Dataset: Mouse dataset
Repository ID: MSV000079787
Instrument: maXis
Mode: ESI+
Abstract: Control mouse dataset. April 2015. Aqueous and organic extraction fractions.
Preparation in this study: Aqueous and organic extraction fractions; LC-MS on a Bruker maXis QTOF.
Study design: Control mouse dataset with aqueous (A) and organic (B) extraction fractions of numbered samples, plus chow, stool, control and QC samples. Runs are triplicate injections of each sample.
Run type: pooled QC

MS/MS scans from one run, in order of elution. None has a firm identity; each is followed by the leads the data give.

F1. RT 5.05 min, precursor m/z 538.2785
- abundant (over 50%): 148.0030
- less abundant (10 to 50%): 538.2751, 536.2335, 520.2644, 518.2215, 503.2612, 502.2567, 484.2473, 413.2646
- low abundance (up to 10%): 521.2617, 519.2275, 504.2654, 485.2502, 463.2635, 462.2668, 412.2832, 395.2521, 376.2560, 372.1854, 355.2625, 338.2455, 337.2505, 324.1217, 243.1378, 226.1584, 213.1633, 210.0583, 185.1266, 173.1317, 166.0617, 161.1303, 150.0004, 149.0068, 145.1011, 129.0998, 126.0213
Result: Likely formula C26H45NO7S ([M+Na]+, ion C26H45NNaO7S+). Likely class: Steroids and steroid derivatives.
Peaks: m/z 126.0213 C2H8NO3S+; m/z 413.2646 C24H38NaO4+; m/z 462.2668 C26H40NO4S+ (H5NaO3 lost); m/z 538.2751 C26H45NNaO7S+ precursor
Chance of each structure for C26H45NO7S [M+Na]+: taurohyocholic acid, CC(CCC(=O)NCCS(=O)(=O)O)C1CCC2C3C(O)C(O)C4CC(O)CCC4(C)C3CCC12C 0.30; CC(CCC(=O)NCCS(=O)(=O)O)C1CCC2C3C(O)CC4CC(O)CCC4(C)C3C(O)CC12C 0.04; CC(CCC(=O)NCCS(=O)(=O)O)C1CCC2C3CC(O)C4CC(O)CCC4(C)C3CC(O)C12C 0.04; other 0.62

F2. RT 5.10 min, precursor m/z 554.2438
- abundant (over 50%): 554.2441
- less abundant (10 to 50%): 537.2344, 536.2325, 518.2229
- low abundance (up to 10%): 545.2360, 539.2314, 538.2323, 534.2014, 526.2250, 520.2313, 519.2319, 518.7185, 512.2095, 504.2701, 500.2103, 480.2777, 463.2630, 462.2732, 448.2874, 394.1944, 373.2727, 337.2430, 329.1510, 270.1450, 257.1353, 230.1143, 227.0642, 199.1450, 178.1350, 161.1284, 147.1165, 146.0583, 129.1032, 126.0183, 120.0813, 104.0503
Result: Losses from the precursor: H2O to 536.2325, 2 H2O to 518.2229, 3 H2O to 500.2103. By mass alone: 147.1165 C11H15+, 126.0183 C5H4NO3+, 120.0813 C8H10N+.

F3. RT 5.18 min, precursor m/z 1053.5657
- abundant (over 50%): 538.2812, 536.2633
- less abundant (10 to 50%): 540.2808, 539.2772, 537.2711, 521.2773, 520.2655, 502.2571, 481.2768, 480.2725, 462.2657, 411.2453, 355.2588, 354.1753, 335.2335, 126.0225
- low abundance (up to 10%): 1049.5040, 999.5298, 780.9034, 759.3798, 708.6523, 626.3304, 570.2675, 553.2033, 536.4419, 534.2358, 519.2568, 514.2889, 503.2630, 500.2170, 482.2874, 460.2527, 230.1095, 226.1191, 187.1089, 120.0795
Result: Ion formula C52H90N2NaO14S2+; adduct and structure open. Much of the strong signal is not assigned to this ion.

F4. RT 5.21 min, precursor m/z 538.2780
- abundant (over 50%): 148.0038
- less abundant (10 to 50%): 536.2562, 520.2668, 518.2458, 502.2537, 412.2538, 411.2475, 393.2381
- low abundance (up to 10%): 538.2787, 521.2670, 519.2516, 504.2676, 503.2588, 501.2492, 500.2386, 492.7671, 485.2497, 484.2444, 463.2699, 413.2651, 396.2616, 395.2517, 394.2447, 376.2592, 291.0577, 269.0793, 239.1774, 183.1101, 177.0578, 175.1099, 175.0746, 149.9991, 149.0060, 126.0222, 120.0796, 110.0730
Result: Likely Taurocholic acid, CC(CCC(=O)NCCS(=O)(=O)O)C1CCC2C3C(O)CC4CC(O)CCC4(C)C3CC(O)C12C or a close isomer (C26H45NO7S, [M+Na]+).
Peaks: m/z 120.0796 C8H10N+; m/z 126.0222 C2H8NO3S+; m/z 148.0038 C2H7NNaO3S+; m/z 413.2651 C24H38NaO4+; m/z 520.2668 C26H43NNaO6S+ (H2O lost); m/z 538.2787 C26H45NNaO7S+ precursor
Chance of each structure for C26H45NO7S [M+Na]+: taurohyocholic acid, CC(CCC(=O)NCCS(=O)(=O)O)C1CCC2C3C(O)C(O)C4CC(O)CCC4(C)C3CCC12C 0.16; Taurocholic acid, CC(CCC(=O)NCCS(=O)(=O)O)C1CCC2C3C(O)CC4CC(O)CCC4(C)C3CC(O)C12C 0.12; CC(CCC(=O)NCCS(=O)(=O)O)C1CCC2C3CC(O)C4CC(O)CCC4(C)C3CC(O)C12C 0.04; CC(CCC(=O)NCCS(=O)(=O)O)C1CCC2C3C(O)CC4CC(O)CCC4(C)C3C(O)CC12C 0.03; other 0.65

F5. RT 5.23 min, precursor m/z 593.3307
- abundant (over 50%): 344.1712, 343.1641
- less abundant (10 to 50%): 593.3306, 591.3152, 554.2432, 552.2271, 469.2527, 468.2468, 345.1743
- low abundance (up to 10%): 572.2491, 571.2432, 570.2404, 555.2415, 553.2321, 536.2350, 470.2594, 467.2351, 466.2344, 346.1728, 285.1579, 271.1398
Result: Likely formula C33H44N4O6 ([M+H]+, ion C33H45N4O6+). Likely class: Tetrapyrroles and derivatives.
Peaks: m/z 343.1641 C19H23N2O4+; m/z 344.1712 C19H24N2O4+•; m/z 468.2468 C26H34N3O5+; m/z 469.2527 C26H35N3O5+•; m/z 593.3306 C33H45N4O6+ precursor
Chance of each structure for C33H44N4O6 [M+H]+: CCC1=C(C)C(=O)NC1CC1=NC(=Cc2[nH]c(CC3NC(=O)C(CC)C3C)c(C)c2CCC(=O)O)C(CCC(=O)O)=C1C (in silico) 0.12; CCC=C(C)C(Cc1[nH]c(C=C2N=C(CC3NC(=O)C(C)=C3CC)C(C)=C2CCC(=O)O)c(CCC(=O)O)c1C)NC=O 0.04; other 0.84

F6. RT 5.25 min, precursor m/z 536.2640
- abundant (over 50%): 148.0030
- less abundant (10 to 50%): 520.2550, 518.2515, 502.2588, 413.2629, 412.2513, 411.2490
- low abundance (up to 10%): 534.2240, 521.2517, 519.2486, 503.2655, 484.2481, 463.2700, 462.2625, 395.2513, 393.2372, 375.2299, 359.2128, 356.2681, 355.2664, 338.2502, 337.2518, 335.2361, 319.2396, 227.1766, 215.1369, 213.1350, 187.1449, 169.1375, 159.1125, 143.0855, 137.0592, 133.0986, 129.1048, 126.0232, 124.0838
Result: Likely formula C26H43NO7S ([M+Na]+, ion C26H43NNaO7S+). Likely class: Steroids and steroid derivatives. A better scan would help confirm this.
Peaks: m/z 143.0855 C11H11+; m/z 355.2664 C21H39O2S+; m/z 411.2490 C24H36NaO4+; m/z 413.2629 C24H38NaO4+; m/z 462.2625 C24H41NNaO4S+ (C2H2O3 lost); m/z 518.2515 C26H41NNaO6S+ (H2O lost)
Chance of each structure for C26H43NO7S [M+Na]+: 7-oxo-taurodeoxycholate, CC(CCC(=O)NCCS(=O)(=O)O)C1CCC2C3C(=O)CC4CC(O)CCC4(C)C3CC(O)C12C 0.21; CC(CCC(=O)NCCS(=O)(=O)O)C1CCC2C3C(=O)C(O)C4CC(O)CCC4(C)C3CCC12C (in silico) 0.06; other 0.73

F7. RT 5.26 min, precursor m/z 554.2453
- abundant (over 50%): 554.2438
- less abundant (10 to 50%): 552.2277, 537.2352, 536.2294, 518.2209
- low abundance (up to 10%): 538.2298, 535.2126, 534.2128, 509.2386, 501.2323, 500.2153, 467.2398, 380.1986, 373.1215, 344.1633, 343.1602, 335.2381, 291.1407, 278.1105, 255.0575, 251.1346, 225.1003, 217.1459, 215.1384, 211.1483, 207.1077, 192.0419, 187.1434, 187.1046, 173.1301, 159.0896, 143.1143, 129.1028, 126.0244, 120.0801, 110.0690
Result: Losses from the precursor: 3 H2O to 500.2153. By mass alone: 120.0801 C8H10N+. Commonly read as 120.0801 (phenylalanine immonium), though other structures fit.

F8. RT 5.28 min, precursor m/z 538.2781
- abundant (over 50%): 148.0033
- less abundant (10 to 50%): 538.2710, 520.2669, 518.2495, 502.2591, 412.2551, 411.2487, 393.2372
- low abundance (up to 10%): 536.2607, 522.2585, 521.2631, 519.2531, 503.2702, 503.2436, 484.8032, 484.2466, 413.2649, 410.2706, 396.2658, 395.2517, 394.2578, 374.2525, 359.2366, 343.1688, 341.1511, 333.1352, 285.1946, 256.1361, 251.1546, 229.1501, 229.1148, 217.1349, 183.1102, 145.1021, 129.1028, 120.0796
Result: Likely Taurocholic acid, CC(CCC(=O)NCCS(=O)(=O)O)C1CCC2C3C(O)CC4CC(O)CCC4(C)C3CC(O)C12C or a close isomer (C26H45NO7S, [M+Na]+). Likely class: Steroids and steroid derivatives.
Peaks: m/z 120.0796 C8H10N+; m/z 256.1361 C13H22NO2S+; m/z 343.1688 C19H28NaO2S+; m/z 413.2649 C24H38NaO4+; m/z 520.2669 C26H43NNaO6S+ (H2O lost)
Chance of each structure for C26H45NO7S [M+Na]+: taurohyocholic acid, CC(CCC(=O)NCCS(=O)(=O)O)C1CCC2C3C(O)C(O)C4CC(O)CCC4(C)C3CCC12C 0.16; Taurocholic acid, CC(CCC(=O)NCCS(=O)(=O)O)C1CCC2C3C(O)CC4CC(O)CCC4(C)C3CC(O)C12C 0.12; CC(CCC(=O)NCCS(=O)(=O)O)C1CCC2C3CC(O)C4CC(O)CCC4(C)C3CC(O)C12C 0.04; CC(CCC(=O)NCCS(=O)(=O)O)C1CCC2C3C(O)CC4CC(O)CCC4(C)C3C(O)CC12C 0.03; other 0.65

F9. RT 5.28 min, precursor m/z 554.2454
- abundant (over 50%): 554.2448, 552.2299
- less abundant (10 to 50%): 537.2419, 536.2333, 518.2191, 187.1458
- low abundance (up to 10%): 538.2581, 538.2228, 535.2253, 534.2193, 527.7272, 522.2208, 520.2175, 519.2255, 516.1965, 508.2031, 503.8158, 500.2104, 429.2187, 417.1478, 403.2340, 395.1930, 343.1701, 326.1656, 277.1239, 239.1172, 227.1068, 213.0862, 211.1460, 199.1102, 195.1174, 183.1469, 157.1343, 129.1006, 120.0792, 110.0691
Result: Tentative formulas, best first: C27H37N3NaO8+ (86% of fragment height). Losses from the precursor: H2O to 536.2333, CH4O to 522.2208.

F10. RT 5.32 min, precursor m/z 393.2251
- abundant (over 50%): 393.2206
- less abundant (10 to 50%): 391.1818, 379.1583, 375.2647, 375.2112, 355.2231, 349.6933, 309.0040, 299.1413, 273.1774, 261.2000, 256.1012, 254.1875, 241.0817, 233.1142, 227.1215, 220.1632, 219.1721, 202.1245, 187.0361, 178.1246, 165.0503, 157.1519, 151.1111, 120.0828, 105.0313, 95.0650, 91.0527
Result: Best ion formula, uncertain: C20H34NaO6+. A better scan would help confirm this. Much of the strong signal is not assigned to this ion.

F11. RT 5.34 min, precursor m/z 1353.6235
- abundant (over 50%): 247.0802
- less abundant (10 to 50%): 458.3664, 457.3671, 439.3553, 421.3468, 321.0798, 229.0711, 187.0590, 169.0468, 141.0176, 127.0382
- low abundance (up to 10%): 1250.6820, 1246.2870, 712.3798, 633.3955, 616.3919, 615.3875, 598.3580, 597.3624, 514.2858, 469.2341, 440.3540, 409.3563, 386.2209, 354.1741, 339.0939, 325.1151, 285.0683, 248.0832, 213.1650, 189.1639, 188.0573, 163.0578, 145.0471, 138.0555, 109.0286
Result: Likely formula C63H100O31 ([M+H]+, ion C63H101O31+). Likely class: Organooxygen compounds.
Peaks: m/z 109.0286 C6H5O2+; m/z 127.0382 C6H7O3+; m/z 141.0176 C6H5O4+; m/z 187.0590 C8H11O5+; m/z 189.1639 C14H21+; m/z 229.0711 C10H13O6+; m/z 247.0802 C10H15O7+; m/z 321.0798 C12H17O10+; m/z 421.3468 C30H45O+; m/z 439.3553 C30H47O2+; m/z 457.3671 C30H49O3+; m/z 469.2341 C31H33O4+
Chance of each structure for C63H100O31 [M+H]+: CC(=O)OCC1OC(OC2C(O)COC(OC3C(O)C(C)(C)CC4C5=CCC6C7(C)CCC(OC8OC(C(=O)O)C(O)C(O)C8OC8OC(CO)C(O)C(O)C8OC8OC(CO)C(O)C(O)C8O)C(C)(CO)C7CCC6(C)C5(C)CCC43C)C2O)C(O)C(OC(C)=O)C1O (in silico) 0.10; CC(=O)OCC1OC(OC2C(O)COC(OC3C(O)C(C)(C)CC4C5=CCC6C7(C)CCC(OC8OC(C(=O)O)C(O)C(O)C8OC8OC(CO)C(O)C(O)C8OC8OC(CO)C(O)C(O)C8O)C(C)(CO)C7CCC6(C)C5(C)CCC43C)C2O)C(O)C(O)C1OC(C)=O (in silico) 0.06; other 0.84

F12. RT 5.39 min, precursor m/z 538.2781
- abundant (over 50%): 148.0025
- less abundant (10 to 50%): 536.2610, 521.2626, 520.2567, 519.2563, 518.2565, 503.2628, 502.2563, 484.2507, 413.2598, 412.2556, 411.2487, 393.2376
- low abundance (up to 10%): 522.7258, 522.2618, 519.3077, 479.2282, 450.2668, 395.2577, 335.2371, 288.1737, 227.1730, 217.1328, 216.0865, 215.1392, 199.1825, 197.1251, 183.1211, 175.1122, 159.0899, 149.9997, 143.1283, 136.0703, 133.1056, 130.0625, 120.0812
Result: Likely Taurocholic acid, CC(CCC(=O)NCCS(=O)(=O)O)C1CCC2C3C(O)CC4CC(O)CCC4(C)C3CC(O)C12C or a close isomer (C26H45NO7S, [M+Na]+). Likely class: Steroids and steroid derivatives.
Peaks: m/z 120.0812 C8H10N+; m/z 130.0625 C7H9NNa+; m/z 175.1122 C12H15O+; m/z 215.1392 C13H20NaO+; m/z 216.0865 C9H14NO5+; m/z 413.2598 C22H39NO4S+•; m/z 450.2668 C25H40NO4S+ (CH5NaO3 lost)
Chance of each structure for C26H45NO7S [M+Na]+: taurohyocholic acid, CC(CCC(=O)NCCS(=O)(=O)O)C1CCC2C3C(O)C(O)C4CC(O)CCC4(C)C3CCC12C 0.16; Taurocholic acid, CC(CCC(=O)NCCS(=O)(=O)O)C1CCC2C3C(O)CC4CC(O)CCC4(C)C3CC(O)C12C 0.12; CC(CCC(=O)NCCS(=O)(=O)O)C1CCC2C3CC(O)C4CC(O)CCC4(C)C3CC(O)C12C 0.04; CC(CCC(=O)NCCS(=O)(=O)O)C1CCC2C3C(O)CC4CC(O)CCC4(C)C3C(O)CC12C 0.03; other 0.65

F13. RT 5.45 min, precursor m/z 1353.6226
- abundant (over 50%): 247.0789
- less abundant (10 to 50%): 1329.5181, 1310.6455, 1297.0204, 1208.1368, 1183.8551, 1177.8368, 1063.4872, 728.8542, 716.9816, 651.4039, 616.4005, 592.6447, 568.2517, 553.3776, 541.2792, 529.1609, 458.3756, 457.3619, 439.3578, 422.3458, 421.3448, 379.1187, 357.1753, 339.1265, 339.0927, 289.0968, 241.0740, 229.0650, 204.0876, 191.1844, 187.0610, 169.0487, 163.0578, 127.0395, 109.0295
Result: Best ion formula, uncertain: C63H101O31+. A better scan would help confirm this.

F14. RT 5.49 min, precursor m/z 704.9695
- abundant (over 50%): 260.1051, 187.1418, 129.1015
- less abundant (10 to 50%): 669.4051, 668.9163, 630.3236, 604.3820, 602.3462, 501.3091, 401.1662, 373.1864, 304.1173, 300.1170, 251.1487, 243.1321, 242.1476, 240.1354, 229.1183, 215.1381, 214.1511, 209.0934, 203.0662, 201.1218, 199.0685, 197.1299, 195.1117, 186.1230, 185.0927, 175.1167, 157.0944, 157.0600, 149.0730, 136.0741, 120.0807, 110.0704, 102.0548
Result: By mass alone: 157.0600 C6H9N2O3+, 120.0807 C8H10N+, 110.0704 C5H8N3+, 102.0548 C4H8NO2+. Commonly read as 120.0807 (phenylalanine immonium), though other structures fit.

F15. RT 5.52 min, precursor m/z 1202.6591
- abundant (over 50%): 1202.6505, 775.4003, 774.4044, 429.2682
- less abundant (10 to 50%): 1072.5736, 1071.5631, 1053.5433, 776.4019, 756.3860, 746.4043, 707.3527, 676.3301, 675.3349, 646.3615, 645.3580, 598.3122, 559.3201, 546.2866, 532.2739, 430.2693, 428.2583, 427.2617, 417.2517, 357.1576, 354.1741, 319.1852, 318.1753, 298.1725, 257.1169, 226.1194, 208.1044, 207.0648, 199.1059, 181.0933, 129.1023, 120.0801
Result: By mass alone: 120.0801 C8H10N+. Commonly read as 120.0801 (phenylalanine immonium), though other structures fit.
